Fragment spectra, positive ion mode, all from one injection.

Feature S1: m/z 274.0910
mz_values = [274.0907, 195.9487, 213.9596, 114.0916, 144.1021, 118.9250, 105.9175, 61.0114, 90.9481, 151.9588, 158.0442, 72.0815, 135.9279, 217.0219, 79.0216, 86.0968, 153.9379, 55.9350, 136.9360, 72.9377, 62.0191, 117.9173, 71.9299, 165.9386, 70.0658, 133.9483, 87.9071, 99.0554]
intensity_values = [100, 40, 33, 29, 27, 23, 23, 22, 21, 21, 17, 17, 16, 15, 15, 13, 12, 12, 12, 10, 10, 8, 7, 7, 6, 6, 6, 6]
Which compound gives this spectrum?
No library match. No formula scored well. Fragments with one fitting formula: 144.1021 C7H14NO2+, 114.0916 C6H12NO+, 99.0554 C4H7N2O+, 86.0968 C5H12N+, 70.0658 C4H8N+. Often a marker: 86.0968 (leucine or isoleucine immonium), 70.0658 (proline immonium); isomers are possible. RT 0.9 min.

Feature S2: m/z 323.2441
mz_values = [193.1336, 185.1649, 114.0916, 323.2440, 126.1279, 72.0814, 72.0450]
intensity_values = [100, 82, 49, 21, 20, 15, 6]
label = ["C11H17N2O+", "C10H21N2O+", "C6H12NO+", "precursor", "C8H16N+", "C4H10N+", "C3H6NO+"]
Identity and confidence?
Ion C17H31N4O2+, likely [M+H]+ of C17H30N4O2; structure open. RT 1.2 min.

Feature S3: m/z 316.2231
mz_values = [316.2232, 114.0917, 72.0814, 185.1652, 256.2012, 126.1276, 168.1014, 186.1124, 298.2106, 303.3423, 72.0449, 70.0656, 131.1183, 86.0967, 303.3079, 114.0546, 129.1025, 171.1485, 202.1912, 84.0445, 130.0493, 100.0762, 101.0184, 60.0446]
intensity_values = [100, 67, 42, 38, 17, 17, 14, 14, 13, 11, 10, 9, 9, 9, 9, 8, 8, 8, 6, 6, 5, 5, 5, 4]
label = ["precursor", "C6H12NO+", "C4H10N+", "C10H21N2O+", "", "C8H16N+", "C9H14NO2+", "C9H16NO3+", "", "", "C3H6NO+", "C4H8N+", "C6H15N2O+", "C5H12N+", "", "C5H8NO2+", "C6H13N2O+", "", "C10H24N3O+", "C4H6NO+", "C5H8NO3+", "C5H10NO+", "", "C2H6NO+"]
Best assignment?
Best ion formula, uncertain: C15H30N3O4+. RT 1.2 min.

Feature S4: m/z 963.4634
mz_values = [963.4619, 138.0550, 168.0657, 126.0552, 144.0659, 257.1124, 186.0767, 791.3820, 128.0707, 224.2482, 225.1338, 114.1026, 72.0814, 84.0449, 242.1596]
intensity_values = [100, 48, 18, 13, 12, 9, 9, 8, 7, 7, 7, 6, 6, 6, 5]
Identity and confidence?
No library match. No formula scored well. Fragments with one fitting formula: 168.0657 C8H10NO3+, 144.0659 C6H10NO3+, 138.0550 C7H8NO2+, 128.0707 C6H10NO2+, 126.0552 C6H8NO2+, 114.1026 C5H12N3+, 84.0449 C4H6NO+, 72.0814 C4H10N+. RT 1.2 min.

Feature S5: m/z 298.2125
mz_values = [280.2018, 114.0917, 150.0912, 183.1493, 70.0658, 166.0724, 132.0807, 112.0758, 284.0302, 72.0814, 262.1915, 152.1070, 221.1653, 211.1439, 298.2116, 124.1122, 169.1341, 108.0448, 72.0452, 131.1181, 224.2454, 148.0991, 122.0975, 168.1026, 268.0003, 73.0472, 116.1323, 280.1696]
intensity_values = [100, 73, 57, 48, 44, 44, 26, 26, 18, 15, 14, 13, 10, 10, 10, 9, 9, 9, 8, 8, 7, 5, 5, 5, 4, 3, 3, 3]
label = ["", "C6H12NO+", "C9H12NO+", "C10H19N2O+", "C4H8N+", "", "C9H10N+", "C6H10NO+", "", "C4H10N+", "C15H24N3O+ loss of 2 H2O", "C9H14NO+", "C13H21N2O+ loss of C2H7NO2", "C11H19N2O2+ loss of C4H9NO", "precursor", "C8H14N+", "C9H17N2O+", "C6H6NO+", "C3H6NO+", "C6H15N2O+", "", "", "C8H12N+", "C9H14NO2+", "", "", "", ""]
What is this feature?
Ion C15H28N3O3+, likely [M+H]+ of C15H27N3O3; structure open. RT 1.2 min.

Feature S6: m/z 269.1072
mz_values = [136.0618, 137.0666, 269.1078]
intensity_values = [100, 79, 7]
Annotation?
Composition C10H14N5O4+; not identified further. What was isolated is the M+1 isotope of that ion. RT 1.3 min.

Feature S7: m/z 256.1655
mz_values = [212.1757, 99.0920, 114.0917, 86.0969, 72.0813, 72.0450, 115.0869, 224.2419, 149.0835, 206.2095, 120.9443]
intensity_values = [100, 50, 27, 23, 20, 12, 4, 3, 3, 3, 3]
label = ["C11H22N3O+ loss of CO2", "C5H11N2+", "C6H12NO+", "C5H12N+", "C4H10N+", "C3H6NO+", "", "", "", "", ""]
What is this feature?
Ion C12H22N3O3+, likely [M+H]+ of C12H21N3O3; structure open. RT 1.3 min.

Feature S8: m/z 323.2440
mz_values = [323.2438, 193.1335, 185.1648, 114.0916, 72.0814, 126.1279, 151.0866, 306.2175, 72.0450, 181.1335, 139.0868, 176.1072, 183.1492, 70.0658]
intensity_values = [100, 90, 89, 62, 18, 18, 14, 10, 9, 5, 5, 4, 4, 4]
label = ["precursor", "C11H17N2O+", "C10H21N2O+", "C6H12NO+", "C4H10N+", "C8H16N+", "C8H11N2O+", "", "C3H6NO+", "C10H17N2O+", "C7H11N2O+", "C11H14NO+", "", ""]
Best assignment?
Ion C17H31N4O2+, likely [M+H]+ of C17H30N4O2; structure open. RT 1.6 min.

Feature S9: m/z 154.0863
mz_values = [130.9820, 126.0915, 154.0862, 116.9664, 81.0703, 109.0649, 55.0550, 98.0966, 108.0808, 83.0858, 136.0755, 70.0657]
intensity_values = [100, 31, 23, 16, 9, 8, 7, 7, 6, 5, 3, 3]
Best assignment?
Composition C8H12NO2+; not identified further. Much of the strong signal is not assigned to this ion. RT 1.8 min.

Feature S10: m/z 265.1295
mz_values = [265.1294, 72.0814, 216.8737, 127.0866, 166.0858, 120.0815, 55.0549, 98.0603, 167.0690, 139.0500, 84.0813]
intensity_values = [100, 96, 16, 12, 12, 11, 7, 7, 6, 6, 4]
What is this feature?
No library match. Tentative formulas, best first: C12H17N4O3+ (score 0.84, explains 65%). Assuming C12H17N4O3+: peaks explained: 139.0500 C6H7N2O2+, 127.0866 C6H11N2O+, 120.0815 C8H10N+, 98.0603 C5H8NO+, 84.0813 C5H10N+, 72.0814 C4H10N+, 55.0549 C4H7+. RT 2.8 min.

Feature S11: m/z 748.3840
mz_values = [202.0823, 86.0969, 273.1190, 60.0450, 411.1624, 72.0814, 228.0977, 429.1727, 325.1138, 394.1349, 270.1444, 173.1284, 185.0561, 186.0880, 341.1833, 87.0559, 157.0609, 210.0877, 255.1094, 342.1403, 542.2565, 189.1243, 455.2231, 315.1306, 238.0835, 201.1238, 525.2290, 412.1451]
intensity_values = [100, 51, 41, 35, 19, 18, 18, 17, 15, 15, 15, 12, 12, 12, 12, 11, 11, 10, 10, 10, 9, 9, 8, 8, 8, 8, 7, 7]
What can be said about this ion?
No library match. No formula scored well. Fragments with one fitting formula: 157.0609 C6H9N2O3+, 87.0559 C3H7N2O+, 86.0969 C5H12N+, 72.0814 C4H10N+, 60.0450 C2H6NO+. Often a marker: 86.0969 (leucine or isoleucine immonium); isomers are possible. RT 3.2 min.

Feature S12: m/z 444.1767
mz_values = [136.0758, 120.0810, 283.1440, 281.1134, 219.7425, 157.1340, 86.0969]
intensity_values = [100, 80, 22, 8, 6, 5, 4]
label = ["C8H10NO+", "C8H10N+", "C17H19N2O2+", "C13H17N2O5+", "", "C8H17N2O+", ""]
Annotation?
[M+H]+ of C22H25N3O7; a weak lead is Tyr-Phe-Asp, NC(Cc1ccc(O)cc1)C(=O)NC(Cc1ccccc1)C(=O)NC(CC(=O)O)C(=O)O or something close to it. RT 3.3 min.
Chance of each structure for C22H25N3O7 [M+H]+: Tyr-Phe-Asp, NC(Cc1ccc(O)cc1)C(=O)NC(Cc1ccccc1)C(=O)NC(CC(=O)O)C(=O)O 0.70; not listed 0.30

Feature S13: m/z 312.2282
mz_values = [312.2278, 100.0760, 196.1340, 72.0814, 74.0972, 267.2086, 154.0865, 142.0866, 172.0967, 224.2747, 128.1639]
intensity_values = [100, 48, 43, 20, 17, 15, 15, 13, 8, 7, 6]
label = ["precursor", "C5H10NO+", "C11H18NO2+", "C4H10N+", "C4H12N+", "", "C8H12NO2+", "C7H12NO2+", "C8H14NO3+", "", ""]
Best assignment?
Best ion formula, uncertain: C16H30N3O3+. RT 3.4 min.

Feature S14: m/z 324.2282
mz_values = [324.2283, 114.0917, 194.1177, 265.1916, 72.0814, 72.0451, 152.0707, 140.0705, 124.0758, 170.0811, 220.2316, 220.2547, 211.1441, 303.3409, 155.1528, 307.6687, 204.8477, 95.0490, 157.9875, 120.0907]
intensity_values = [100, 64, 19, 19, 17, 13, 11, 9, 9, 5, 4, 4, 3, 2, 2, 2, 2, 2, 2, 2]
label = ["precursor", "C6H12NO+", "C11H16NO2+", "C15H25N2O2+ loss of C2H5NO", "C4H10N+", "C3H6NO+", "C8H10NO2+", "C7H10NO2+", "C7H10NO+", "C8H12NO3+", "", "", "C11H19N2O2+", "", "", "", "", "", "", ""]
What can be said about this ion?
Ion C17H30N3O3+, likely [M+H]+ of C17H29N3O3; structure open. RT 3.5 min.

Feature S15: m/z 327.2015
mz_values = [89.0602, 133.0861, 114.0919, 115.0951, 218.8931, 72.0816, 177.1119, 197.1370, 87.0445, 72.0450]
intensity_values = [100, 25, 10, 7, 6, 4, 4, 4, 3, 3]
label = ["C4H9O2+ (*CCOCCO)", "C6H13O3+ (*CCOCCOCCO)", "", "", "", "", "", "", "", ""]
Identity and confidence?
C14H30O8, seen as [M+H]+; assigned to heptaethylene glycol, OCCOCCOCCOCCOCCOCCOCCO. Likely class: Organooxygen compounds. This scan alone may not settle the call. RT 3.6 min.
Chance of each structure for C14H30O8 [M+H]+: heptaethylene glycol, OCCOCCOCCOCCOCCOCCOCCO 0.92; not listed 0.08

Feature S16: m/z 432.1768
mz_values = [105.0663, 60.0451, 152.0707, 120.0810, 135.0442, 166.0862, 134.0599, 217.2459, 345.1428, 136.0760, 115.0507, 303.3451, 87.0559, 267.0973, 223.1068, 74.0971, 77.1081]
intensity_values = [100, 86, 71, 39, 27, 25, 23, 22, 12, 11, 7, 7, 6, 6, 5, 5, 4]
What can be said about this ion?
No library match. No formula scored well. Fragments with one fitting formula: 152.0707 C8H10NO2+, 136.0760 C8H10NO+, 120.0810 C8H10N+, 115.0507 C4H7N2O2+, 105.0663 C3H9N2O2+, 87.0559 C3H7N2O+. Often a marker: 120.0810 (phenylalanine immonium); isomers are possible. RT 3.6 min.

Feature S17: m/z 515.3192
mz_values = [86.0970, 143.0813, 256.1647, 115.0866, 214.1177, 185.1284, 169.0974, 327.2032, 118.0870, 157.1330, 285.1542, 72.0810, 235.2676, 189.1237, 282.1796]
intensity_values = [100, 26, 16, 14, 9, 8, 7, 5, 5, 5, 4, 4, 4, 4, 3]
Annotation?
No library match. No formula scored well. Fragments with one fitting formula: 169.0974 C8H13N2O2+, 115.0866 C5H11N2O+, 86.0970 C5H12N+. Often a marker: 86.0970 (leucine or isoleucine immonium); isomers are possible. RT 3.6 min.

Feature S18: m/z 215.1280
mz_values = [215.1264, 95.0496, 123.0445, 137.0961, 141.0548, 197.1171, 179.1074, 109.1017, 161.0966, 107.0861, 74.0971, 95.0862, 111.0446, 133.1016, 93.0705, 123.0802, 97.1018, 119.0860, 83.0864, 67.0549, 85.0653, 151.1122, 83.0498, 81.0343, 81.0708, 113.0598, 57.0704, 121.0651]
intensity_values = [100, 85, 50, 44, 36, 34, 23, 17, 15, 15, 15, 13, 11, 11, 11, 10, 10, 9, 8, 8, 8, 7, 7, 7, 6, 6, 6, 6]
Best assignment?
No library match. No formula scored well. Precursor loses H2O to 197.1171, 2 H2O to 179.1074, 3 H2O to 161.0966. Fragments with one fitting formula: 151.1122 C10H15O+, 141.0548 C7H9O3+, 137.0961 C9H13O+, 113.0598 C6H9O2+, 111.0446 C6H7O2+, 109.1017 C8H13+, 107.0861 C8H11+, 97.1018 C7H13+, 95.0862 C7H11+, 95.0496 C6H7O+, 93.0705 C7H9+, 85.0653 C5H9O+, 83.0498 C5H7O+, 74.0971 C4H12N+, 57.0704 C4H9+. RT 3.7 min.

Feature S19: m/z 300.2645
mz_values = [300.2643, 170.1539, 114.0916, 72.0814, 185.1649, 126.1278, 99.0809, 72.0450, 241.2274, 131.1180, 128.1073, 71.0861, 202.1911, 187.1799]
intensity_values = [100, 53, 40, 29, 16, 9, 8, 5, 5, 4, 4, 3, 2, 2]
label = ["precursor", "C10H20NO+", "C6H12NO+", "C4H10N+", "C10H21N2O+", "C8H16N+", "C6H11O+", "C3H6NO+", "C14H29N2O+ loss of C2H5NO", "C6H15N2O+", "C7H14NO+", "C5H11+", "", ""]
Annotation?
Ion C16H34N3O2+, likely [M+H]+ of C16H33N3O2; structure open. RT 3.7 min.

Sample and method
Sample origin: Synechococcus sp. PCC 7502
Instrument: Q Exactive HF
Preparation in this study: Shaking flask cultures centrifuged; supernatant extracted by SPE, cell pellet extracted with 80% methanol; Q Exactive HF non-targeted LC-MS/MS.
Extract: solid phase extraction
Setting: shaking flask culture
Material: culture supernatant
Data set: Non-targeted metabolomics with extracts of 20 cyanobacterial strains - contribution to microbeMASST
